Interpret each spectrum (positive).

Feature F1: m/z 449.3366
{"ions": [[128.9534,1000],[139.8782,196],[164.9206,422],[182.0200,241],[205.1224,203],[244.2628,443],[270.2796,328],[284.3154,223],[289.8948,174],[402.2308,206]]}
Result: Tentative composition C26H45N2O4+. A better scan would help confirm this. Eluted at 12.5 min.

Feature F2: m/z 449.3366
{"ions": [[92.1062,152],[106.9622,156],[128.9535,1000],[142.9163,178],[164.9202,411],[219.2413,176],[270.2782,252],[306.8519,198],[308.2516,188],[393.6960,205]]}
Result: Tentative composition C26H45N2O4+. A better scan would help confirm this. Eluted at 12.6 min.

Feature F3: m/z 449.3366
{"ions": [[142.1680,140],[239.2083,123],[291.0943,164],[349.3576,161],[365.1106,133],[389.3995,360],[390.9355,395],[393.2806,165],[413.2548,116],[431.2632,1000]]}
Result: Tentative composition C26H45N2O4+. A better scan would help confirm this. Much of the strong signal is not assigned to this ion. Eluted at 12.7 min.

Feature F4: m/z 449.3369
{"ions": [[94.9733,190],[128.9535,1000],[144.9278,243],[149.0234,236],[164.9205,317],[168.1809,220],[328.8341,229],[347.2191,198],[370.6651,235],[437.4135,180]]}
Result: Tentative composition C26H45N2O4+. A better scan would help confirm this. Eluted at 12.8 min.

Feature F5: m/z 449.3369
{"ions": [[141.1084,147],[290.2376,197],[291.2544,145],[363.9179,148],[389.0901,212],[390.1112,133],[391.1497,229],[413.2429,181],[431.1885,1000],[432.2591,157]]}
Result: Tentative composition C26H45N2O4+. A better scan would help confirm this. Much of the strong signal is not assigned to this ion. Eluted at 12.8 min.

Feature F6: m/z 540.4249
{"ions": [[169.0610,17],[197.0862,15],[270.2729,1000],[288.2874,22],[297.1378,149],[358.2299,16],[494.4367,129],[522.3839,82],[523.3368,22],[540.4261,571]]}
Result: Tentative composition C31H58NO6+. A better scan would help confirm this. Much of the strong signal is not assigned to this ion. Eluted at 12.8 min.

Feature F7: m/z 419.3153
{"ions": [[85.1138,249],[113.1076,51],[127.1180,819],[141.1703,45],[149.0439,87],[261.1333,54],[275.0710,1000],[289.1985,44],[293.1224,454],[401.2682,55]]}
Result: Tentative composition C26H43O4+. A better scan would help confirm this. Much of the strong signal is not assigned to this ion. Eluted at 12.9 min.

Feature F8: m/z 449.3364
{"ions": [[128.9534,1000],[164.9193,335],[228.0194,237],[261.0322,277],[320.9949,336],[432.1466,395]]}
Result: Ion formula C26H45N2O4+; adduct and structure open. A better scan would help confirm this. Eluted at 13.0 min.

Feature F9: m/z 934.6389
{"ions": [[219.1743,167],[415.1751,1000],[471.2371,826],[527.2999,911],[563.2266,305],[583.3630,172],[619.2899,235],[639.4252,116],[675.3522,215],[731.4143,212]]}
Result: Tentatively CC(C)(C)c1cc(CCC(=O)OCC(CO)(COC(=O)CCc2cc(C(C)(C)C)c(O)c(C(C)(C)C)c2)COC(=O)CCc2cc(C(C)(C)C)c(O)c(C(C)(C)C)c2)cc(C(C)(C)C)c1O (C56H84O10, [M+NH4]+). Eluted at 13.0 min.
Possible structures for C56H84O10 [M+NH4]+ (probability): CC(C)(C)c1cc(CCC(=O)OCC(CO)(COC(=O)CCc2cc(C(C)(C)C)c(O)c(C(C)(C)C)c2)COC(=O)CCc2cc(C(C)(C)C)c(O)c(C(C)(C)C)c2)cc(C(C)(C)C)c1O, p=0.70; other, p=0.30
Assigned peaks: 219.1743: C15H23O+; 415.1751: C23H27O7+; 471.2371: C27H35O7+; 527.2999: C31H43O7+; 583.3630: C35H51O7+; 639.4252: C39H59O7+

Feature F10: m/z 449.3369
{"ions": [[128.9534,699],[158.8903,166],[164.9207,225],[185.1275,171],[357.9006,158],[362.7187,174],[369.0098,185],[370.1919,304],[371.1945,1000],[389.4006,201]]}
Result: Tentative composition C26H45N2O4+. A better scan would help confirm this. Eluted at 13.2 min.

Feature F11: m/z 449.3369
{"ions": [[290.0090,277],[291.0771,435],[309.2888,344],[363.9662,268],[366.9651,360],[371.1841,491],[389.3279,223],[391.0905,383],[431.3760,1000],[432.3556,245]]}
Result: Tentative composition C26H45N2O4+. A better scan would help confirm this. Much of the strong signal is not assigned to this ion. Eluted at 13.2 min.

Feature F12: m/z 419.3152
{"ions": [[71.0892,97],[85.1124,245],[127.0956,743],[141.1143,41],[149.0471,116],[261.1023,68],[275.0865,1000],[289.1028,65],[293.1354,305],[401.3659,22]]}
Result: Ion formula C26H43O4+; adduct and structure open. A better scan would help confirm this. Much of the strong signal is not assigned to this ion. Eluted at 13.4 min.

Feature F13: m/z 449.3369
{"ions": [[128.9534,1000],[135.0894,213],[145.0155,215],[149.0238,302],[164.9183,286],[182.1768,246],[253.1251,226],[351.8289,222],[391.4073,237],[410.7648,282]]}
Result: Tentative composition C26H45N2O4+. A better scan would help confirm this. Eluted at 13.6 min.

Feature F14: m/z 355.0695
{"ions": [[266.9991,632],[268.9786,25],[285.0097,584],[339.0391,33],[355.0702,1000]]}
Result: Likely siloxane background ion. Eluted at 13.6 min.

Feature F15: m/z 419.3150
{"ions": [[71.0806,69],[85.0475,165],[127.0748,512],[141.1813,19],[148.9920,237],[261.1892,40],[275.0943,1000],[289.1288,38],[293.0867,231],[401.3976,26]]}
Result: Ion formula C26H43O4+; adduct and structure open. A better scan would help confirm this. Much of the strong signal is not assigned to this ion. Eluted at 13.8 min.

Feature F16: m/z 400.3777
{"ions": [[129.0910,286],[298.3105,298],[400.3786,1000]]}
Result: Tentative composition C24H50NO3+. Eluted at 13.9 min.
Assigned peaks: 129.0910: C7H13O2+; 298.3105: C19H40NO+; 400.3786: precursor

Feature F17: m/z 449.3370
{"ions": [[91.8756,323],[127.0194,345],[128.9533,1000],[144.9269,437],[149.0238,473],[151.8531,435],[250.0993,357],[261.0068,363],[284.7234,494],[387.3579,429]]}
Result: Tentative composition C26H45N2O4+. A better scan would help confirm this. Eluted at 13.9 min.

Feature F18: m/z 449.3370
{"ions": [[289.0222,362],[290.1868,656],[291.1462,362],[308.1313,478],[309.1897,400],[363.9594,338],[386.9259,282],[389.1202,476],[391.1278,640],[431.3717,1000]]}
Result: Tentative composition C26H45N2O4+. A better scan would help confirm this. Much of the strong signal is not assigned to this ion. Eluted at 14.0 min.

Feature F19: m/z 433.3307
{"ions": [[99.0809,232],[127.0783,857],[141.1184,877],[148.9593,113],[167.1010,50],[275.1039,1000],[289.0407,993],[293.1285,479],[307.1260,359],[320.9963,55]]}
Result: Tentative composition C27H45O4+. A better scan would help confirm this. Much of the strong signal is not assigned to this ion. Eluted at 14.0 min.

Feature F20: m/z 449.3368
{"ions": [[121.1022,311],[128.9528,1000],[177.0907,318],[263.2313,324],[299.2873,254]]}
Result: Tentative composition C26H45N2O4+. A better scan would help confirm this. Eluted at 14.1 min.

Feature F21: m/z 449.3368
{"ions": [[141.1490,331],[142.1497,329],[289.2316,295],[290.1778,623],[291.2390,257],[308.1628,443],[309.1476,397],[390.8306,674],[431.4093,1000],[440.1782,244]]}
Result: Tentative composition C26H45N2O4+. A better scan would help confirm this. Much of the strong signal is not assigned to this ion. Eluted at 14.1 min.

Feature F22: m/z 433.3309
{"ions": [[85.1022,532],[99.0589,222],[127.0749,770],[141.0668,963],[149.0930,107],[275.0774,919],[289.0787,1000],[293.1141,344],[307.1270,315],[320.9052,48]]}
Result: Tentative composition C27H45O4+. A better scan would help confirm this. Much of the strong signal is not assigned to this ion. Eluted at 14.2 min.

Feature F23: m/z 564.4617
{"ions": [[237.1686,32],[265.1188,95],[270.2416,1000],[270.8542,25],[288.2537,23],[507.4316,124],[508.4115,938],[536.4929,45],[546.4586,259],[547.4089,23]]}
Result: Tentative formulas, best first: C34H62NO5+, score 0.57. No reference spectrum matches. Eluted at 14.2 min.

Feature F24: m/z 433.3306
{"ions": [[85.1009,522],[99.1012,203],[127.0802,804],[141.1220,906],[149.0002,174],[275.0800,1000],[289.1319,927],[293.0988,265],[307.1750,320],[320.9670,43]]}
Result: Tentative composition C27H45O4+. A better scan would help confirm this. Much of the strong signal is not assigned to this ion. Eluted at 14.3 min.

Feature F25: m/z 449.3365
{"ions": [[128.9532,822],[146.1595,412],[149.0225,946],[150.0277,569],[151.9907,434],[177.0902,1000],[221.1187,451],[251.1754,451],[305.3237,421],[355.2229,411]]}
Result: Tentative composition C26H45N2O4+. A better scan would help confirm this. Eluted at 14.4 min.

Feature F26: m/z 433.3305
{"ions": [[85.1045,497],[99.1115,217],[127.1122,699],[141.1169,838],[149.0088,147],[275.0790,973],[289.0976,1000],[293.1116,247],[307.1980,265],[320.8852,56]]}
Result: Tentative composition C27H45O4+. A better scan would help confirm this. Much of the strong signal is not assigned to this ion. Eluted at 14.5 min.

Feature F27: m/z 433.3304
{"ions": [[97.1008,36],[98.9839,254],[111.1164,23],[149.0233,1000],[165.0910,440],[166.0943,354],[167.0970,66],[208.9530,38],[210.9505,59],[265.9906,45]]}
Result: Tentative composition C27H45O4+. Eluted at 14.6 min.
Possible structures for C27H44O4 [M+H]+ (probability): 2-O-decyl 1-O-nonyl benzene-1,2-dicarboxylate, CCCCCCCCCCOC(=O)c1ccccc1C(=O)OCCCCCCCCC, p=0.16; other, p=0.84
Assigned peaks: 149.0233: C8H5O3+; 165.0910: C10H13O2+

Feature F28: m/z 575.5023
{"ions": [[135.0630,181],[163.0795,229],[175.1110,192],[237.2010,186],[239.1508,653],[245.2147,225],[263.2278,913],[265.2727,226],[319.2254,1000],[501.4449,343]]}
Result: Tentative composition C37H67O4+. Eluted at 14.7 min.

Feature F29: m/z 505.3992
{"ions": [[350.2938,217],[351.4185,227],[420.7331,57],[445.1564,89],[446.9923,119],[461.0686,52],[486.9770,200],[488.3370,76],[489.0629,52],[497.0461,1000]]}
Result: Tentative composition C30H53N2O4+. A better scan would help confirm this. Much of the strong signal is not assigned to this ion. Eluted at 14.8 min.

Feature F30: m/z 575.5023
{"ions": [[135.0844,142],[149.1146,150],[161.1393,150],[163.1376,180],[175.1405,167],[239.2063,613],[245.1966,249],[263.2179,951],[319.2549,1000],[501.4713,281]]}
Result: Tentative composition C37H67O4+. A better scan would help confirm this. Much of the strong signal is not assigned to this ion. Eluted at 15.0 min.

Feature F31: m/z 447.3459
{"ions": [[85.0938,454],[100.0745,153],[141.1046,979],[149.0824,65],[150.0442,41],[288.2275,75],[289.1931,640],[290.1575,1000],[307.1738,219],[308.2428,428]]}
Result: Tentative composition C28H47O4+. A better scan would help confirm this. Much of the strong signal is not assigned to this ion. Eluted at 15.1 min.

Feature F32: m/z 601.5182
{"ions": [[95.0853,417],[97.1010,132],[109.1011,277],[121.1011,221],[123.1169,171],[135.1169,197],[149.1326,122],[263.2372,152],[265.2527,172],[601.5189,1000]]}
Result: C39H69O4+; most likely C39H70O5 as [M+H-H2O]+. No structure assigned. Eluted at 15.2 min.
Assigned peaks: 95.0853: C7H11+; 97.1010: C7H13+; 109.1011: C8H13+; 121.1011: C9H13+; 123.1169: C9H15+; 135.1169: C10H15+; 149.1326: C11H17+; 263.2372: C18H31O+; 265.2527: C18H33O+; 601.5189: precursor

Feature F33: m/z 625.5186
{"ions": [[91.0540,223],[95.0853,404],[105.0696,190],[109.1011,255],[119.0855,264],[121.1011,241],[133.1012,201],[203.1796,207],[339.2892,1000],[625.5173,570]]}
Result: Tentative composition C41H69O4+. Eluted at 15.2 min.
Assigned peaks: 91.0540: C7H7+; 95.0853: C7H11+; 105.0696: C8H9+; 109.1011: C8H13+; 119.0855: C9H11+; 121.1011: C9H13+; 133.1012: C10H13+; 203.1796: C15H23+; 339.2892: C21H39O3+; 625.5173: precursor

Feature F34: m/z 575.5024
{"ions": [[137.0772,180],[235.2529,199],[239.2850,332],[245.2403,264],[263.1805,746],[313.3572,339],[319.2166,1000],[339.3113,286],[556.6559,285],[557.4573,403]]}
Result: Ion formula C37H67O4+; adduct and structure open. A better scan would help confirm this. Eluted at 15.3 min.

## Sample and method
Sample origin: Homo sapiens
Method: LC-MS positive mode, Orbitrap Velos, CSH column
Material: plasma
Extract: modified Folch chloroform/methanol
Data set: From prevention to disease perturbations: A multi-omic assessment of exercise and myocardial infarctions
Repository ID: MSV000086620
